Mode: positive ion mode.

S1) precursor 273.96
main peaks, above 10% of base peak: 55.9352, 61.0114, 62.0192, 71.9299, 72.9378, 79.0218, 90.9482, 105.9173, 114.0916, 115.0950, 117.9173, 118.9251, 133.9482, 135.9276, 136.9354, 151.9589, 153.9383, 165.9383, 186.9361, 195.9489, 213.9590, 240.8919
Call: Likely inorganic or metal-containing ion. (p = 0.80). RT = 1.2 min

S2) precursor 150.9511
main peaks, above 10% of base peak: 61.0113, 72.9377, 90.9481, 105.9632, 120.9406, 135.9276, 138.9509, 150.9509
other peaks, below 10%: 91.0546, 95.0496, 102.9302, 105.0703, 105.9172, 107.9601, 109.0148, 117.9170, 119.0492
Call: Likely inorganic or metal-containing ion. A better scan would help confirm this. (p = 0.78). RT = 1.2 min

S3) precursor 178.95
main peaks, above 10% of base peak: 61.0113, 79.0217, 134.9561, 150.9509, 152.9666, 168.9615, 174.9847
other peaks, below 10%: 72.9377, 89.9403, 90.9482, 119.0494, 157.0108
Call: Likely inorganic or metal-containing ion. (p = 0.80). RT = 1.3 min

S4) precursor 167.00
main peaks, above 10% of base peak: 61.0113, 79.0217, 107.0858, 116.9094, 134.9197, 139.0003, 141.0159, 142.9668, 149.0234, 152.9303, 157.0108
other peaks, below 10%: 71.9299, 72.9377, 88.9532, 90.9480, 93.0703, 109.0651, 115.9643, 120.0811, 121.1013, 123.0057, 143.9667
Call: No confident formula. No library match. RT = 1.3 min

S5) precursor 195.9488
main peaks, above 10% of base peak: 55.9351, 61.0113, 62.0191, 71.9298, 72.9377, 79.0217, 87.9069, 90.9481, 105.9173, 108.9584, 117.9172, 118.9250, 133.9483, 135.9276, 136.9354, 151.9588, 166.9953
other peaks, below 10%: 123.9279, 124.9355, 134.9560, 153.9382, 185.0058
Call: Likely inorganic or metal-containing ion. (p = 0.80). RT = 1.3 min

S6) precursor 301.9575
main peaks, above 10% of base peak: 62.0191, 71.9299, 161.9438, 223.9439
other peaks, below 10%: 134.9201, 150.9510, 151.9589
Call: Likely inorganic or metal-containing ion. (p = 0.80). RT = 1.3 min

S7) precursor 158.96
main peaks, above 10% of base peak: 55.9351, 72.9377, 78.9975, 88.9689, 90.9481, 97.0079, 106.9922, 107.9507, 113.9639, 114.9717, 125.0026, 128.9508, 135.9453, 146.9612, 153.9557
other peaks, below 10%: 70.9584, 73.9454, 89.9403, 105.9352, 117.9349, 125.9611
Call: Likely inorganic or metal-containing ion. (p = 0.80). RT = 1.3 min

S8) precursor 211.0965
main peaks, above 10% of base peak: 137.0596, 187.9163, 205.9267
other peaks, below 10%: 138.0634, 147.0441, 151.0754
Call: No confident formula. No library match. RT = 1.3 min

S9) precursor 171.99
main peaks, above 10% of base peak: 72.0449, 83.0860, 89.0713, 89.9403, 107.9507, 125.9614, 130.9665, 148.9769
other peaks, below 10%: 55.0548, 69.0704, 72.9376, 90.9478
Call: Likely inorganic or metal-containing ion. (p = 0.80). RT = 1.3 min

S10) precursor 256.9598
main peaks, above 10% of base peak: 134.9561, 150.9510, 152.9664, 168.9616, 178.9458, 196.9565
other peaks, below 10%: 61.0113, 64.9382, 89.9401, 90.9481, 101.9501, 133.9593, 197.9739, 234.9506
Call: Likely inorganic or metal-containing ion. (p = 0.80). RT = 1.3 min

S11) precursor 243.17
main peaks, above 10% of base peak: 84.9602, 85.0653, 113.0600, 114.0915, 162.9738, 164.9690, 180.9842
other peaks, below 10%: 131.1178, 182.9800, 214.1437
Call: Low-mass fragments fit 114.0915 C6H12NO+, 113.0600 C6H9O2+, 85.0653 C5H9O+. No confident formula. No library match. RT = 1.3 min

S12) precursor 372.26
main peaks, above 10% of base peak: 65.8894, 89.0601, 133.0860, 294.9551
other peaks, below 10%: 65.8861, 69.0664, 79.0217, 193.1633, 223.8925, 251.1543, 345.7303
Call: Low-mass fragments fit 89.0601 C4H9O2+. No confident formula. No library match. RT = 1.3 min

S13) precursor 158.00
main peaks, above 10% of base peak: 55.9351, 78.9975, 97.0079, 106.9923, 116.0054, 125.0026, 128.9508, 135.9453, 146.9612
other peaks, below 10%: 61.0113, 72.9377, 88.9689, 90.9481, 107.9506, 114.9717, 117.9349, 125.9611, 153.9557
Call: Likely inorganic or metal-containing ion. (p = 0.80). RT = 1.3 min

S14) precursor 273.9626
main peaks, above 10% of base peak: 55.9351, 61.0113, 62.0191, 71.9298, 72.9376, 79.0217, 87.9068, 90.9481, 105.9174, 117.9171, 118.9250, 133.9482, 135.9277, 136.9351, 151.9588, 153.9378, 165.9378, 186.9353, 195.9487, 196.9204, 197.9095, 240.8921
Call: Likely inorganic or metal-containing ion. (p = 0.80). RT = 1.3 min

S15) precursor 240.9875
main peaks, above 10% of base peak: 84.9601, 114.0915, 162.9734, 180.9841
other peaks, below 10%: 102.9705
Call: Likely inorganic or metal-containing ion. (p = 0.80). RT = 1.3 min

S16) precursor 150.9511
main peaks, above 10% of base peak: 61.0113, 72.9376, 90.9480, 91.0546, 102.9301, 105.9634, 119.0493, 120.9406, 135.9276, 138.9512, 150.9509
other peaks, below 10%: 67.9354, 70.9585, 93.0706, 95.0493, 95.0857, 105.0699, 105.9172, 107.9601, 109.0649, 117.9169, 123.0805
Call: No confident formula. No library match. RT = 1.3 min

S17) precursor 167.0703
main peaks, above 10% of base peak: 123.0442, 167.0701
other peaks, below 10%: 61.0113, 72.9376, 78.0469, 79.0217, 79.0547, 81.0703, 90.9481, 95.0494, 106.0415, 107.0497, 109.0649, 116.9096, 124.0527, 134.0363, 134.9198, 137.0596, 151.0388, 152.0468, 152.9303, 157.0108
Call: Low-mass fragments fit 151.0388 C8H7O3+, 123.0442 C7H7O2+, 107.0497 C7H7O+, 81.0703 C6H9+, 79.0547 C6H7+. No confident formula. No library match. RT = 1.3 min

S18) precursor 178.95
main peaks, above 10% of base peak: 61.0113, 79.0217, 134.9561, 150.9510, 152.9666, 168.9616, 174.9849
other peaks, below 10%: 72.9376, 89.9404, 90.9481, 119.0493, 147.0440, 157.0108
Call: Likely inorganic or metal-containing ion. (p = 0.80). RT = 1.3 min

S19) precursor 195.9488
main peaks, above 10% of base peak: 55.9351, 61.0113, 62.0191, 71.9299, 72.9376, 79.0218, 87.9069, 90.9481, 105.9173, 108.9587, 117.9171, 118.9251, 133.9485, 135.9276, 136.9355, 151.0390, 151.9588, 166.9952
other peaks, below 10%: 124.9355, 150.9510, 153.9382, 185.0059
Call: Likely inorganic or metal-containing ion. (p = 0.80). RT = 1.3 min

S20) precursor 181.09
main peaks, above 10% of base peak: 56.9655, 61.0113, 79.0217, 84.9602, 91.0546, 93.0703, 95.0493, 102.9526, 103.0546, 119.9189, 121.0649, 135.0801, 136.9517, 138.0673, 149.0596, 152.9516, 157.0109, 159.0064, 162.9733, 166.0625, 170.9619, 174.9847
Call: No confident formula. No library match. RT = 1.3 min

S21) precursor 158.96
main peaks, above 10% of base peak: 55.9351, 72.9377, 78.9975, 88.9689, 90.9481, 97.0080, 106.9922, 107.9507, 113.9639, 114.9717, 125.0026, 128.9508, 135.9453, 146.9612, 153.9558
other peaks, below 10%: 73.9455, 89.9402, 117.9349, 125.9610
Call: Likely inorganic or metal-containing ion. (p = 0.80). RT = 1.3 min

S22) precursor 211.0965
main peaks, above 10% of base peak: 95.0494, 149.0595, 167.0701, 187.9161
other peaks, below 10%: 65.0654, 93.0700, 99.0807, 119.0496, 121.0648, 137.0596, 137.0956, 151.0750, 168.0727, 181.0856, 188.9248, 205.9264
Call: Low-mass fragments fit 99.0807 C6H11O+, 95.0494 C6H7O+, 93.0700 C7H9+. No confident formula. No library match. RT = 1.3 min

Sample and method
Organism or sample type: Euphorbiaceae
Instrument: Q-Exactive Plus
Preparation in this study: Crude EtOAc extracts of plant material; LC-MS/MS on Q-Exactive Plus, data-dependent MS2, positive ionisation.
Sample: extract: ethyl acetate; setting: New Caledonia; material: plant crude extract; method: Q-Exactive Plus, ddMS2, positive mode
Study: New Caledonian Euphorbiaceae part2
Repository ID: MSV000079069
